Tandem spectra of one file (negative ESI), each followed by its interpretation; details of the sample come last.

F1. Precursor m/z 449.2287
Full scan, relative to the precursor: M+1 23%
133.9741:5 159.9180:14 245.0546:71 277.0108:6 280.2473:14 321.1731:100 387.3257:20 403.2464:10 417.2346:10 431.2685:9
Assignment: Tentative formulas, best first: C23H33N2O7-, score 0.18. tR 65.0 min. Collision energy 35.

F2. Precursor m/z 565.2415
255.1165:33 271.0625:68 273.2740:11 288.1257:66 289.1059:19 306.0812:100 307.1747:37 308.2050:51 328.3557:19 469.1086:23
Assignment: Tentative formulas, best first: C28H41N2O6S2-, score 0.23. tR 62.3 min. Collision energy 35.

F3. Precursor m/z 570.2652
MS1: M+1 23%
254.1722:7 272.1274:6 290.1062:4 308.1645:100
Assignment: Tentative formulas, best first: C26H40N3O11-, score 0.10. tR 64.4 min. Collision energy 35.

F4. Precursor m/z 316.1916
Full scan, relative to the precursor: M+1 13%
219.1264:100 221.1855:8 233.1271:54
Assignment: Ion formula probably C19H26NO3-. Confidence 0.58. tR 60.3 min. Collision energy 35.
Candidates for C19H27NO3 [M-H]-, with the chance of each: nateglinide, CC(C)C1CCC(C(=O)NC(Cc2ccccc2)C(=O)O)CC1, p=13%; not listed, p=87%
Annotated peaks: m/z 219.1264 C13H17NO2-•

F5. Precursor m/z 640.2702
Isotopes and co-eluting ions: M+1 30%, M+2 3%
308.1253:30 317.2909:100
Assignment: Tentative formulas, best first: C36H41F3NO4S-, score 0.19. tR 62.0 min. Collision energy 35.

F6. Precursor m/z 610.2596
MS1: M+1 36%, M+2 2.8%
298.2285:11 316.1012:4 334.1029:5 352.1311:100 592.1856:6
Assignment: Tentative formulas, best first: C32H40N3O7S-, score 0.21. tR 63.4 min. Collision energy 35.

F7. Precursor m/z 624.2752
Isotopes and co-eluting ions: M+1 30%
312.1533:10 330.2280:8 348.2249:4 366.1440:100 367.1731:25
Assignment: Tentative formulas, best first: C33H42N3O7S-, score 0.25. tR 64.3 min. Collision energy 35.

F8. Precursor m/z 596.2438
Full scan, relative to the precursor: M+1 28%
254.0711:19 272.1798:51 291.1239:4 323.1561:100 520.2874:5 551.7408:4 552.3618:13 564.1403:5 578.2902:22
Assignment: Tentative formulas, best first: C31H38N3O7S-, score 0.10. tR 64.2 min. Collision energy 35.

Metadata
Listed for the study as a whole: Petroselinum crispum, blank sample
MS platform: LTQ-FT (Thermo Fisher Scientific)
This injection: treatment: cultivation shelf grown, 34S labeled; cultivar: Paramount; tissue: root
Project: LC-MS analysis of parsley
